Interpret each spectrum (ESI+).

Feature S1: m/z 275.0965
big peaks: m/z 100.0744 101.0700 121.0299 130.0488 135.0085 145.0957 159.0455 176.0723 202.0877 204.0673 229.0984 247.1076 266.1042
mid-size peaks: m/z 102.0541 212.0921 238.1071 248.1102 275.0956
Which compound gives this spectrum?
Fragments with one fitting formula: 145.0957 C6H13N2O2+, 130.0488 C5H8NO3+, 102.0541 C4H8NO2+, 101.0700 C4H9N2O+. It comes off at 942 s. Collision energy 20.

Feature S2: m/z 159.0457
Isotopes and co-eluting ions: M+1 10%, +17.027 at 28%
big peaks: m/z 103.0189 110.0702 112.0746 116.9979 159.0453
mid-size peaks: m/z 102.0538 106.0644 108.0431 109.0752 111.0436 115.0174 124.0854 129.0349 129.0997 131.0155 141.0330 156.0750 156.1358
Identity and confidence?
Losses from the precursor: C2H4 to 131.0155, CH2O to 129.0349, C3H6 to 116.9979, CH4S to 111.0436. Fragments with one fitting formula: 111.0436 C6H7O2+, 110.0702 C5H8N3+. Possible markers: 110.0702 (histidine immonium). It comes off at 941 s. Collision energy 10.

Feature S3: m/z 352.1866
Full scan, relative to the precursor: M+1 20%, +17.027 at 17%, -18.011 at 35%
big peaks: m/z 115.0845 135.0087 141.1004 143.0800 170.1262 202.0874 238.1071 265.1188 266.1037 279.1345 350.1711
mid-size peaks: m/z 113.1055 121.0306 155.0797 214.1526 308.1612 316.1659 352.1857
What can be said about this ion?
Losses from the precursor: 2 H2O to 316.1659. Fragments with one fitting formula: 143.0800 C6H11N2O2+, 113.1055 C6H13N2+. It comes off at 939 s. Collision energy 26.

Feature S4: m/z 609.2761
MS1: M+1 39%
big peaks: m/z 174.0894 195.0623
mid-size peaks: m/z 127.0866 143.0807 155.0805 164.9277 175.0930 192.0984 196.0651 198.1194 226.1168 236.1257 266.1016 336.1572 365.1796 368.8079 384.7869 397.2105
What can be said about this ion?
[M+H]+ of C33H40N2O9; best candidate, uncertain: Reserpine, COC(=O)C1C2CC3c4[nH]c5cc(OC)ccc5c4CCN3CC2CC(OC(=O)c2cc(OC)c(OC)c(OC)c2)C1OC. It comes off at 945 s. Collision energy 46.

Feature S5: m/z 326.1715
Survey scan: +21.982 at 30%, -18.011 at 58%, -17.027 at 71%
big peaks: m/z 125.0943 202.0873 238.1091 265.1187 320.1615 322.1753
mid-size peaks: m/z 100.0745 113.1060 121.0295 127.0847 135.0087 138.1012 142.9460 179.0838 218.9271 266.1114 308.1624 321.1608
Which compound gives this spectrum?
Fragments with one fitting formula: 138.1012 C7H12N3+, 113.1060 C6H13N2+. It comes off at 946 s. Collision energy 24.

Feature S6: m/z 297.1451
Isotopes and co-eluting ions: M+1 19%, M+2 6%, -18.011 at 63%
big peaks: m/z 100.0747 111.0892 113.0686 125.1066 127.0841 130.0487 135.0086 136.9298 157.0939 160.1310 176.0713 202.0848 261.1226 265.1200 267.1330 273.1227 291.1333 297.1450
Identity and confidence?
Losses from the precursor: CH4O to 265.1200. Fragments with one fitting formula: 130.0487 C5H8NO3+, 125.1066 C7H13N2+. It comes off at 941 s. Collision energy 21.

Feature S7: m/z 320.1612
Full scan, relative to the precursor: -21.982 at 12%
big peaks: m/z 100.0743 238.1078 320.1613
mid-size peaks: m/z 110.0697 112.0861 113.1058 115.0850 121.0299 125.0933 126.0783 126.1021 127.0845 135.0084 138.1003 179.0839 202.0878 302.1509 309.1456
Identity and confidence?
Losses from the precursor: H2O to 302.1509. Ranked ion formulas (unconfirmed): C13H26N3O4S+ (score 0.74, explains 79%). The first would be C13H25N3O4S as [M+H]+. If C13H26N3O4S+: main product ions: 302.1509 C13H24N3O3S+, 238.1078 C9H20NO4S+, 202.0878 C9H16NO2S+, 179.0839 C6H15N2O2S+, 126.1021 C6H12N3+, 121.0299 C4H9O2S+, 115.0850 C5H11N2O+, 113.1058 C6H13N2+, 112.0861 C5H10N3+, 110.0697 C5H8N3+, 100.0743 C5H10NO+. It comes off at 937 s. Collision energy 23.

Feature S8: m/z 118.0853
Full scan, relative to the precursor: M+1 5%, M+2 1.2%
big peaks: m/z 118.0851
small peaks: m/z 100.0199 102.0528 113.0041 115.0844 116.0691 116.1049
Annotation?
Ion formula C5H12NO2+; adduct and structure open. This scan alone may not settle the call. It comes off at 941 s. Collision energy 7.

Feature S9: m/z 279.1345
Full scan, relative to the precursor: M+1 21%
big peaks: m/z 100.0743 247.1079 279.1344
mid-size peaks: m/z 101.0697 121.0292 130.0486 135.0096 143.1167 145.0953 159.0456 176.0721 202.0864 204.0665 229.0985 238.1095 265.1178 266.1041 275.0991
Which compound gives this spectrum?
Losses from the precursor: CH4O to 247.1079. Fragments with one fitting formula: 145.0953 C6H13N2O2+, 130.0486 C5H8NO3+, 101.0697 C4H9N2O+. It comes off at 942 s. Collision energy 20.

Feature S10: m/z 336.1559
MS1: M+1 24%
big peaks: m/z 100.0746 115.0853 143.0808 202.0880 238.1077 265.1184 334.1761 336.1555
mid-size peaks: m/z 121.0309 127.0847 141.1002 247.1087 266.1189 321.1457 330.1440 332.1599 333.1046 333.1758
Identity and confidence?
Fragments with one fitting formula: 115.0853 C5H11N2O+. It comes off at 938 s. Collision energy 24.

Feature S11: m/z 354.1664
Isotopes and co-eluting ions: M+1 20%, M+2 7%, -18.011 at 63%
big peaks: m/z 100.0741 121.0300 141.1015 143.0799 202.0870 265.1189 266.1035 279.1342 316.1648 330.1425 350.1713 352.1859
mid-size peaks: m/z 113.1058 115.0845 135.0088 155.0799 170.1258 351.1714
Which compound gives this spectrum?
Losses from the precursor: C2H5NO2 to 279.1342. Fragments with one fitting formula: 143.0799 C6H11N2O2+, 141.1015 C7H13N2O+, 113.1058 C6H13N2+. It comes off at 945 s. Collision energy 26.

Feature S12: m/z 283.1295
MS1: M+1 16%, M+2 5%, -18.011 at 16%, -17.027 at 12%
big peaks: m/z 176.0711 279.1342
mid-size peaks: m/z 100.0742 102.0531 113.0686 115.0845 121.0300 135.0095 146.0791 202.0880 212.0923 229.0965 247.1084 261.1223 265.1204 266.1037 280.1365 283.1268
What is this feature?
Likely metal adduct ion. It comes off at 941 s. Collision energy 20.

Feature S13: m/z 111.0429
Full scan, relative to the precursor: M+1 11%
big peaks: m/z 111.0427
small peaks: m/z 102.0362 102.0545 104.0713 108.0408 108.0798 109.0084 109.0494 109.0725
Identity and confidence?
Tentative composition C6H7O2+. May be an in-source fragment. It comes off at 944 s. Collision energy 6.

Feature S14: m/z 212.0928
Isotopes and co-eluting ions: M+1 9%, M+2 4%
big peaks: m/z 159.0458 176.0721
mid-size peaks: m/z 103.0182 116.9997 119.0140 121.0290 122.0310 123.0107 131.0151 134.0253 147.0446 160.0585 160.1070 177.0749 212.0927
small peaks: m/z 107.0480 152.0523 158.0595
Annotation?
Losses from the precursor: 2 H2O to 176.0721, C3H9NO2 to 121.0290. Ranked ion formulas (unconfirmed): C7H18NO4S+ (score 0.54, explains 47%). If C7H18NO4S+: main product ions: 176.0721 C7H14NO2S+, 159.0458 C7H11O2S+, 134.0253 C4H8NO2S+, 131.0151 C5H7O2S+, 123.0107 C3H7O3S+, 116.9997 C4H5O2S+, 107.0480 C7H7O+. It comes off at 941 s. Collision energy 14.5.

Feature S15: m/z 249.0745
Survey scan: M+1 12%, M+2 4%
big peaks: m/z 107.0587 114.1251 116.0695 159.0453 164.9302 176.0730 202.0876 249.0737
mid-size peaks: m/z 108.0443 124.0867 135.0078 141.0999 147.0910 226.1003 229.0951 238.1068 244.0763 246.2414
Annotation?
Fragments with one fitting formula: 116.0695 C5H10NO2+, 108.0443 C6H6NO+, 107.0587 C6H7N2+. It comes off at 941 s. Collision energy 17.

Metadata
Sample origin: Homo sapiens
MS platform: Agilent 6550 QTOF
Material: follicular fluid
Method: HILIC positive mode
Clinical group: unexplained infertility
Run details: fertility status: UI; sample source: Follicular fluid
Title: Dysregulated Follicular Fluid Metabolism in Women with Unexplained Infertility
